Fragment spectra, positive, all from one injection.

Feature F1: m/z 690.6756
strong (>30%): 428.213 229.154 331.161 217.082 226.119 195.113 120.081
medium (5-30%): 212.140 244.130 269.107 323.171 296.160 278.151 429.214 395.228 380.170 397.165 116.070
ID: Low-mass fragments fit 116.070 C5H10NO2+. No confident formula. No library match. RT = 238 s

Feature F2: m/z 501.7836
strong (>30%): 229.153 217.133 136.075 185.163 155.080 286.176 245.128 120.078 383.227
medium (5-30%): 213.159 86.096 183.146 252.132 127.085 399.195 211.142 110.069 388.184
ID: Low-mass fragments fit 86.096 C5H12N+. Often a marker: 86.096 (leucine or isoleucine immonium); isomers are possible. No confident formula. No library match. RT = 258 s

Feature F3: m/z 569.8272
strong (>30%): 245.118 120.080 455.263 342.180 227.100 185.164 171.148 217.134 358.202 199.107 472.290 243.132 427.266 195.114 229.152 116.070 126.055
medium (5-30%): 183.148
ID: Low-mass fragments fit 116.070 C5H10NO2+. No confident formula. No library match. RT = 256 s

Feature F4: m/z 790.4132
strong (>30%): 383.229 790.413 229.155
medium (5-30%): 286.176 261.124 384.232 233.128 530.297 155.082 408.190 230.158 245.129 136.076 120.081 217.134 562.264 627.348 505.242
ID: [M+H]+ of C41H55N7O9; probably CCC(C)C(NC(=O)C1CCCN1C(=O)CNC(=O)C1CCCN1C(=O)C(Cc1ccccc1)NC(=O)C1CCCN1C(=O)C(N)Cc1ccc(O)cc1)C(=O)O or a near isomer. RT = 239 s.
Possible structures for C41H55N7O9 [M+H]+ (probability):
- CCC(C)C(NC(=O)C1CCCN1C(=O)CNC(=O)C1CCCN1C(=O)C(Cc1ccccc1)NC(=O)C1CCCN1C(=O)C(N)Cc1ccc(O)cc1)C(=O)O, p=0.73
- none of these, p=0.27
Peak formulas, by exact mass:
- 120.081 = C8H10N+
- 136.076 = C8H10NO+
- 155.082 = C7H11N2O2+
- 217.134 = C13H17N2O+
- 229.155 = C11H21N2O3+
- 233.128 = C13H17N2O2+
- 245.129 = C14H17N2O2+
- 261.124 = C14H17N2O3+
- 790.413 = C41H56N7O9+ (precursor)

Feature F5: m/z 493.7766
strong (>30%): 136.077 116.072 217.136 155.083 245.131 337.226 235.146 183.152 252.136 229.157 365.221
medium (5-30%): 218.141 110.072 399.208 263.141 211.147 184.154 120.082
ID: Low-mass fragments fit 116.072 C5H10NO2+. No confident formula. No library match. RT = 250 s

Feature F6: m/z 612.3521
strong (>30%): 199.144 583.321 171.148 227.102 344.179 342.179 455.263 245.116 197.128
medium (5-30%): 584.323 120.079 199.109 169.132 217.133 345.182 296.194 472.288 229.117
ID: No confident formula. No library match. RT = 257 s

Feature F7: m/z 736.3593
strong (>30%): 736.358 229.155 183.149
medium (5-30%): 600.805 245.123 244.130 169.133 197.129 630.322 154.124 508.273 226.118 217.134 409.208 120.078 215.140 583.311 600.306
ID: Tentative composition C38H50N5O10+. A better scan would help confirm this. RT = 267 s.
Peak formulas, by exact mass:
- 120.078 = C3H10N3O2+
- 154.124 = C9H16NO+
- 169.133 = C9H17N2O+
- 183.149 = C10H19N2O+
- 197.129 = C10H17N2O2+
- 215.140 = C10H19N2O3+
- 217.134 = C13H17N2O+
- 226.118 = C10H16N3O3+
- 229.155 = C11H21N2O3+
- 244.130 = C10H18N3O4+
- 245.123 = C9H17N4O4+
- 736.358 = C38H50N5O10+ (precursor)

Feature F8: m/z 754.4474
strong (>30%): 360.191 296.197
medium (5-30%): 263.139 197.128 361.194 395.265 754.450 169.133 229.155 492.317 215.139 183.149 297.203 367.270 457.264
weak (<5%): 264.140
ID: C39H60N7O8+; most likely C39H59N7O8 as [M+H]+. No structure assigned. Likely class: Polypeptides. RT = 240 s.
Possible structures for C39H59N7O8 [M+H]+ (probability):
- CC(C)C(N)C(=O)N1CCCC1C(=O)NC(C(=O)NC(C(=O)N1CCCC1C(=O)N1CCCC1C(=O)NC(Cc1ccccc1)C(=O)O)C(C)C)C(C)C (in silico), p=0.12
- none of these, p=0.88
Peak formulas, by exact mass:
- 169.133 = C9H17N2O+
- 183.149 = C10H19N2O+
- 197.128 = C10H17N2O2+
- 215.139 = C10H19N2O3+
- 229.155 = C11H21N2O3+
- 263.139 = C14H19N2O3+
- 754.450 = C39H60N7O8+ (precursor)

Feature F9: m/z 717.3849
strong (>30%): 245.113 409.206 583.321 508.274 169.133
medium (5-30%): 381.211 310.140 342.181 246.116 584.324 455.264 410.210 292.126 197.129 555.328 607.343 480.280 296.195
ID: Mass differences fit C6H10O5 to 555.328. No confident formula. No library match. RT = 265 s

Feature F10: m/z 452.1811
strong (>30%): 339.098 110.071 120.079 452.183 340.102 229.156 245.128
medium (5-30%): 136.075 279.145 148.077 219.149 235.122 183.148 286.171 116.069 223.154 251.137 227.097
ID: Tentative composition C19H31N3NaO6S+. Another ion of the same compound would help confirm this. RT = 256 s.
Peak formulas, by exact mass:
- 148.077 = C9H10NO+
- 452.183 = C19H31N3NaO6S+ (precursor)

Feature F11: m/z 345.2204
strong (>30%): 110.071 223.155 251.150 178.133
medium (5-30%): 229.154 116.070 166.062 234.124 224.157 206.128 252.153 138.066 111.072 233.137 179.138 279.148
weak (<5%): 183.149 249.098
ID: Likely magnesium adduct ion: MgC13H34N2O5Na+. RT = 226 s

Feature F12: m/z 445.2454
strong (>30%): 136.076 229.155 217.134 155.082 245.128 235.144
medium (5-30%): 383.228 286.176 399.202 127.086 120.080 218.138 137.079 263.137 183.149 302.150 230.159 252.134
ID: Mass differences fit C2H6O to 399.202. Candidate ion formulas, none certain: C23H33N4O5+ (score 0.09, explains 97%). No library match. RT = 244 s

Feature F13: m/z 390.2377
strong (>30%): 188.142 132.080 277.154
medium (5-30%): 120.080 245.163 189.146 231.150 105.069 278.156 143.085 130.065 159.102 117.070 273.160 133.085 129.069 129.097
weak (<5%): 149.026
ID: Tentative composition C21H32N3O4+. RT = 272 s.
Peak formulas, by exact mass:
- 105.069 = C8H9+
- 117.070 = C9H9+
- 120.080 = C8H10N+
- 129.069 = C10H9+
- 130.065 = C9H8N+
- 132.080 = C9H10N+
- 143.085 = C11H11+
- 159.102 = C8H15O3+
- 188.142 = C13H18N+
- 231.150 = C14H19N2O+
- 245.163 = C15H21N2O+
- 273.160 = C16H21N2O2+
- 277.154 = C15H21N2O3+

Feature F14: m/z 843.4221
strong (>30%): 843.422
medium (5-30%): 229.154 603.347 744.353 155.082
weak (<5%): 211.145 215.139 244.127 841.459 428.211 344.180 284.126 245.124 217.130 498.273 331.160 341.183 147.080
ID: C38H60N8NaO12+; most likely C38H60N8O12 as [M+Na]+. No structure assigned. Another ion of the same compound would help confirm this. RT = 229 s

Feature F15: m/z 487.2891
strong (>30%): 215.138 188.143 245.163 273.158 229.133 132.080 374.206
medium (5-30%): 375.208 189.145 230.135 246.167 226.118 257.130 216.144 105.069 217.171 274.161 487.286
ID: C26H39N4O5+; most likely C26H38N4O5 as [M+H]+. No structure assigned. RT = 255 s.
Peak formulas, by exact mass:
- 105.069 = C8H9+
- 132.080 = C9H10N+
- 188.143 = C13H18N+
- 215.138 = C10H19N2O3+
- 217.171 = C14H21N2+
- 226.118 = C10H16N3O3+
- 229.133 = C14H17N2O+
- 374.206 = C20H28N3O4+

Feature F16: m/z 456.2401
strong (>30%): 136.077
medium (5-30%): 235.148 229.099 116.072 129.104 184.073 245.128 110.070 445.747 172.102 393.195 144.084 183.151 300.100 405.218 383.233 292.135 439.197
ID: Low-mass fragments fit 129.104 C6H13N2O+, 116.072 C5H10NO2+. No confident formula. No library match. RT = 251 s

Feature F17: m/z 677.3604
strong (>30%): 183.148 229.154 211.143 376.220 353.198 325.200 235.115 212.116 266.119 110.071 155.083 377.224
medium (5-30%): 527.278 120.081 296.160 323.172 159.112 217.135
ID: C36H49N6O7+; most likely C36H48N6O7 as [M+H]+. No structure assigned. A better scan would help confirm this. RT = 259 s.
Peak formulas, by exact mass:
- 110.071 = C5H8N3+
- 120.081 = C8H10N+
- 155.083 = C7H11N2O2+
- 159.112 = C7H15N2O2+
- 211.143 = C11H19N2O2+
- 217.135 = C13H17N2O+
- 229.154 = C11H21N2O3+
- 266.119 = C17H16NO2+

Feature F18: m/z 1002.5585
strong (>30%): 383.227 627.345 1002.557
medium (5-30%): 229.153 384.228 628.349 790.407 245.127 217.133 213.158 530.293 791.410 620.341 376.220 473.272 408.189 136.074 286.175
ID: C52H76N9O11+; most likely C52H75N9O11 as [M+H]+. No structure assigned. RT = 258 s.
Peak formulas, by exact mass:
- 217.133 = C13H17N2O+
- 1002.557 = C52H76N9O11+ (precursor)

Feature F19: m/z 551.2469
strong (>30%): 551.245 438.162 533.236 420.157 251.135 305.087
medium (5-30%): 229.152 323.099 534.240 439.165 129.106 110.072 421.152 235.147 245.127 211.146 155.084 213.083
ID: C27H36N4NaO7+; most likely C27H36N4O7 as [M+Na]+. No structure assigned. A better scan would help confirm this. RT = 270 s.
Peak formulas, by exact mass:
- 110.072 = C5H8N3+
- 533.236 = C27H34N4NaO6+
- 551.245 = C27H36N4NaO7+ (precursor)

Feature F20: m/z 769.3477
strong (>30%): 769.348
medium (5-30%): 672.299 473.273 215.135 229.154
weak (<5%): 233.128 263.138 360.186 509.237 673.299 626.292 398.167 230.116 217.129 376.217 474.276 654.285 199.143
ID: C39H50N6NaO9+; most likely C39H50N6O9 as [M+Na]+. No structure assigned. Another ion of the same compound would help confirm this. RT = 260 s

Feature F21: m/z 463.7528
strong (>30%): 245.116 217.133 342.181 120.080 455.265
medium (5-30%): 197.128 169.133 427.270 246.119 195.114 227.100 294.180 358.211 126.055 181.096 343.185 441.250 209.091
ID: No confident formula. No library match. RT = 224 s

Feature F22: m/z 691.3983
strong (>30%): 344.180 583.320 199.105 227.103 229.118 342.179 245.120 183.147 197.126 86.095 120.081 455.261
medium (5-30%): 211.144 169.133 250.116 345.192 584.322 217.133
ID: Low-mass fragments fit 86.095 C5H12N+. Often a marker: 86.095 (leucine or isoleucine immonium); isomers are possible. No confident formula. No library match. RT = 278 s

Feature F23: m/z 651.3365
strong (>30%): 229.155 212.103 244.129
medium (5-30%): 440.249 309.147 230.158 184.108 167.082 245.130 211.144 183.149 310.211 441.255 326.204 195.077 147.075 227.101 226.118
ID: C30H47N6O10+; most likely C30H46N6O10 as [M+H]+. No structure assigned. A better scan would help confirm this. RT = 243 s.
Peak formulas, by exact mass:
- 167.082 = C8H11N2O2+
- 183.149 = C10H19N2O+
- 184.108 = C8H14N3O2+
- 195.077 = C9H11N2O3+
- 211.144 = C11H19N2O2+
- 212.103 = C9H14N3O3+
- 226.118 = C10H16N3O3+
- 229.155 = C11H21N2O3+
- 244.129 = C10H18N3O4+
- 326.204 = C11H28N5O6+

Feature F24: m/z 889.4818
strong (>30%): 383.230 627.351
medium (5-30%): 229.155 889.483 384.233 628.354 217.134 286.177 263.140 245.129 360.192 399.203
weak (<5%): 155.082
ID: Tentatively CCC(C)C(NC(=O)C1CCCN1C(=O)CNC(=O)C1CCCN1C(=O)C(Cc1ccccc1)NC(=O)C1CCCN1C(=O)C(Cc1ccc(O)cc1)NC(=O)C(N)C(C)C)C(=O)O or a related isomer (C46H64N8O10, [M+H]+). Likely class: Carboxylic acids and derivatives. RT = 244 s.
Possible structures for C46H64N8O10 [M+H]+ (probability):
- CCC(C)C(NC(=O)C1CCCN1C(=O)CNC(=O)C1CCCN1C(=O)C(Cc1ccccc1)NC(=O)C1CCCN1C(=O)C(Cc1ccc(O)cc1)NC(=O)C(N)C(C)C)C(=O)O, p=0.38
- none of these, p=0.62
Peak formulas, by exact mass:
- 155.082 = C7H11N2O2+
- 217.134 = C13H17N2O+
- 229.155 = C11H21N2O3+
- 889.483 = C46H65N8O10+ (precursor)

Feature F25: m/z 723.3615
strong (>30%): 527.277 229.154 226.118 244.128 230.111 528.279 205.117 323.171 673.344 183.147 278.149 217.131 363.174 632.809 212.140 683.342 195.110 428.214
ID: No confident formula. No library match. RT = 257 s

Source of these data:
Source given for the study: environmental samples
MS platform: maXis
Preparation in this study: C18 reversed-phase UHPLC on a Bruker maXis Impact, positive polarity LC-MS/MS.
Material: bacterial isolate
Setting: cave
Dataset: Cave Bacteria Metabolic Profiling
MassIVE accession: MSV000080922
